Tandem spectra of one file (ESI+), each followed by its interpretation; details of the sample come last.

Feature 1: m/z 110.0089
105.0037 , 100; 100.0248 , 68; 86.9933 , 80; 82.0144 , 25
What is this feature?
Likely magnesium adduct ion: MgC3H4NO2+. Observed at 72 s.

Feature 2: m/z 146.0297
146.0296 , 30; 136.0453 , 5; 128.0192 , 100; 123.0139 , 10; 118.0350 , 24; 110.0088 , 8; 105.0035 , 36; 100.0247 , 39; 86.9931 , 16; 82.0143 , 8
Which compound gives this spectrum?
Likely magnesium adduct ion: MgC3H8NO4+. Observed at 51 s.

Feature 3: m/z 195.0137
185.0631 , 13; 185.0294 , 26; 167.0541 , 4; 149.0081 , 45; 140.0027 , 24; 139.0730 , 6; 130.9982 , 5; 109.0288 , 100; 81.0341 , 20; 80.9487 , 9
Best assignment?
Precursor loses CH2O2 to 149.0081. Observed at 65 s.

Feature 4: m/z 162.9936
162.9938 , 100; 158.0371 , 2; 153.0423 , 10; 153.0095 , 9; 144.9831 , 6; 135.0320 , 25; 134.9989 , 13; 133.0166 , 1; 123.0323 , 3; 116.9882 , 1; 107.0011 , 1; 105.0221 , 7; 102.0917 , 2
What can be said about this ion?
Likely calcium adduct ion: CaC6H5NO2+. Observed at 53 s.

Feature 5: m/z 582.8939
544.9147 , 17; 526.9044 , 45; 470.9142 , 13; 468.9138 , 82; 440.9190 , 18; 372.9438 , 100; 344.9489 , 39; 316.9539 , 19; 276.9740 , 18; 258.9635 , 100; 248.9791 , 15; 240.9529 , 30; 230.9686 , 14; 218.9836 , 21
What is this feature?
Likely inorganic or metal-containing ion. Observed at 57 s.

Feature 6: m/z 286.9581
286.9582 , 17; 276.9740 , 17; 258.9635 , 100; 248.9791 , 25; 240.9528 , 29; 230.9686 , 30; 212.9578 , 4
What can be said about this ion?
Likely inorganic or metal-containing ion. Observed at 51 s.

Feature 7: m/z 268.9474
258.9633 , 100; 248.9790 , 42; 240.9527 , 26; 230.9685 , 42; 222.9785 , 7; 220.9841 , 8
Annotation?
Likely inorganic or metal-containing ion. Observed at 51 s.

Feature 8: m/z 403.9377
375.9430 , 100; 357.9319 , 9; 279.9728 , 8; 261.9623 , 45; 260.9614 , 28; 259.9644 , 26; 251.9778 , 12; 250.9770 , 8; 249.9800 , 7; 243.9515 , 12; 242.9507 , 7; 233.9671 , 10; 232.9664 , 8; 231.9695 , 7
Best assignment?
Likely inorganic or metal-containing ion. Observed at 54 s.

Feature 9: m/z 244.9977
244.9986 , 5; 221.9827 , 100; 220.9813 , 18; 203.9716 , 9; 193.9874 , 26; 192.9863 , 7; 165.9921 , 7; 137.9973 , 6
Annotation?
Likely inorganic or metal-containing ion. Observed at 51 s.

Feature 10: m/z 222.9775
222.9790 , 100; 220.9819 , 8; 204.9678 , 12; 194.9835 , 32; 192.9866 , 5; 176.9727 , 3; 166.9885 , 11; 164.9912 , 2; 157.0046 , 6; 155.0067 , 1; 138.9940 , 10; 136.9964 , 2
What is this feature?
Precursor loses H2O to 204.9678, CO to 194.9835. Observed at 53 s.

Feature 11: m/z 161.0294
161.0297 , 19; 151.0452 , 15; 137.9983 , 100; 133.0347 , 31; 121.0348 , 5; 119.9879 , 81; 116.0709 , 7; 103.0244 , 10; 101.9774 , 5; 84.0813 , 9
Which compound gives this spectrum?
Likely magnesium adduct ion: MgC4H9O5+. A better scan would help confirm this. Observed at 69 s.

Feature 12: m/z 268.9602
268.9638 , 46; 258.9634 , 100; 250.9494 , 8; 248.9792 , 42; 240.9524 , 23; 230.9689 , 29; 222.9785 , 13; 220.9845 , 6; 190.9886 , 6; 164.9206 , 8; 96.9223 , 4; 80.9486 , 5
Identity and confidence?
Likely inorganic or metal-containing ion. Observed at 66 s.

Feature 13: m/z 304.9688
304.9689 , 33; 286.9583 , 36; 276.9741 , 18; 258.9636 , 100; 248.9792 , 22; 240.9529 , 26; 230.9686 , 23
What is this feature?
Likely inorganic or metal-containing ion. Observed at 54 s.

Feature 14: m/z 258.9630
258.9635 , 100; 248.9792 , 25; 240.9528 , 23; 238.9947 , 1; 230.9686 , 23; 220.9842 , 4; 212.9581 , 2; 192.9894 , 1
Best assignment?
Likely inorganic or metal-containing ion. Observed at 54 s.

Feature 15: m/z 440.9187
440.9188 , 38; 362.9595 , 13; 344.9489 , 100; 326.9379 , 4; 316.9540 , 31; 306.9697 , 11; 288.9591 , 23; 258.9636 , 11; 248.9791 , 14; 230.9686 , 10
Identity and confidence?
Likely inorganic or metal-containing ion. Observed at 60 s.

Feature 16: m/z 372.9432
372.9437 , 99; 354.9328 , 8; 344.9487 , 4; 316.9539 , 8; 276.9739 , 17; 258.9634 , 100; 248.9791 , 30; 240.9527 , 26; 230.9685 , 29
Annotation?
Likely inorganic or metal-containing ion. Observed at 53 s.

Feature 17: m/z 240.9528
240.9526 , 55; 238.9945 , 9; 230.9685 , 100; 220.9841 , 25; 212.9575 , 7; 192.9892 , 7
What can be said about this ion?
Likely inorganic or metal-containing ion. Observed at 52 s.

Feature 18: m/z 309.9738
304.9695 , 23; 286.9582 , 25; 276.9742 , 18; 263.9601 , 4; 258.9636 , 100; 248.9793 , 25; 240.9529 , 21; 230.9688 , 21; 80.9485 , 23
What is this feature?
Likely inorganic or metal-containing ion. Observed at 65 s.

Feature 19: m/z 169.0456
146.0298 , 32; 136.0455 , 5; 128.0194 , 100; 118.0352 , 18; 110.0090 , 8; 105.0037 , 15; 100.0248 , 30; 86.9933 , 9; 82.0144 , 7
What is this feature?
Likely magnesium adduct ion: MgC5H9N2O3+. Observed at 53 s.

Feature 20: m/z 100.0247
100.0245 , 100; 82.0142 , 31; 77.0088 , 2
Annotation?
Likely magnesium adduct ion: MgC2H6NO2+. Observed at 51 s.

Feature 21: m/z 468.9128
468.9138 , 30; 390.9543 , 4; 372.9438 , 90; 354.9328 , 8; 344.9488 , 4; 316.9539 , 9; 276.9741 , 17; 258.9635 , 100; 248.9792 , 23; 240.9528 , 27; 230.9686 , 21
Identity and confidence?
Likely inorganic or metal-containing ion. Observed at 59 s.

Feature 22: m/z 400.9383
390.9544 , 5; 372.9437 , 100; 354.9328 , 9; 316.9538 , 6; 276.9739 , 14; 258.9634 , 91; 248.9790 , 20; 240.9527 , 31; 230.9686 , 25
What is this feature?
Likely inorganic or metal-containing ion. Observed at 52 s.

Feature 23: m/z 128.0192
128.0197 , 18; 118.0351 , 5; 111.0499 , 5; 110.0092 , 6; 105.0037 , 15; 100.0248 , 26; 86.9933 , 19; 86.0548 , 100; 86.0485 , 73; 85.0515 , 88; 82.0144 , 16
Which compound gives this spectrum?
Precursor loses CO to 100.0248, CH2O2 to 82.0144. Observed at 72 s.

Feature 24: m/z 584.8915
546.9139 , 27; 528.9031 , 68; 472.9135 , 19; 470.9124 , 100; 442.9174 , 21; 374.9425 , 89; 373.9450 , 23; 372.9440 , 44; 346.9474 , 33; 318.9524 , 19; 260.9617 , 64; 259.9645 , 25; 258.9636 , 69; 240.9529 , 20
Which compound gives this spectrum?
Likely inorganic or metal-containing ion. Observed at 61 s.

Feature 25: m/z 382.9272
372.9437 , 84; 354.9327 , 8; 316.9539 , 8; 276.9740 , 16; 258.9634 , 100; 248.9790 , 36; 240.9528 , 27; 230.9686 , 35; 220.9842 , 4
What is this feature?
Likely inorganic or metal-containing ion. Observed at 56 s.

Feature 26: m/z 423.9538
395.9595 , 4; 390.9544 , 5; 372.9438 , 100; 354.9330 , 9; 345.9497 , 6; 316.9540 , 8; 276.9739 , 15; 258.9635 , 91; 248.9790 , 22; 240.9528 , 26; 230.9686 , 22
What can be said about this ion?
Likely inorganic or metal-containing ion. Observed at 55 s.

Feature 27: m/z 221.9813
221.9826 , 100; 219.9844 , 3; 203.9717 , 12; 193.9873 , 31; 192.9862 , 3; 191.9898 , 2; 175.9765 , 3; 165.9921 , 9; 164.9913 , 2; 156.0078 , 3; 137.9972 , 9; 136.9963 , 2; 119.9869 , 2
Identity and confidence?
Precursor loses H2O to 203.9717, CO to 193.9873. Observed at 52 s.

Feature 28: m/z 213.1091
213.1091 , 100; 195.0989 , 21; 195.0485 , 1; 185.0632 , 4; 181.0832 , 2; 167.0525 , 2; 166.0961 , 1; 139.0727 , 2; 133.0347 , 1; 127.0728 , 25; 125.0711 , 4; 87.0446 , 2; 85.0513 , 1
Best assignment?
Tentative composition C7H13N6O2+. Observed at 71 s.
Ranked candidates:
0.09 4-[(4,6-diamino-1,3,5-triazin-2-yl)amino]butanoic acid, Nc1nc(N)nc(NCCCC(=O)O)n1 as [M+H]+
0.06 Nc1nc(N)nc(NC(CO)(CO)CO)n1 as [M+H-H2O]+
0.85 none of these
Peak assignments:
181.0832 C6H9N6O+ loss of CH4O
195.0989 C7H11N6O+ loss of H2O
213.1091 precursor

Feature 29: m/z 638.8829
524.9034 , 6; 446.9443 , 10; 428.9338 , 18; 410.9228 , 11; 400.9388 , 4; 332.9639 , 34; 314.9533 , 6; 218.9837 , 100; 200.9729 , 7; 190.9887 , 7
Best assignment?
Likely inorganic or metal-containing ion. Observed at 61 s.

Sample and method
Listed for the study as a whole: Fungi, Bacteria, Eukaryota
Preparation in this study: Sediment extracts analysed by UHPLC coupled to Q Exactive Orbitrap mass spectrometer.
Method: UHPLC Q Exactive Orbitrap
Material: ocean sediment
Data set: Ocean Sediments
Repository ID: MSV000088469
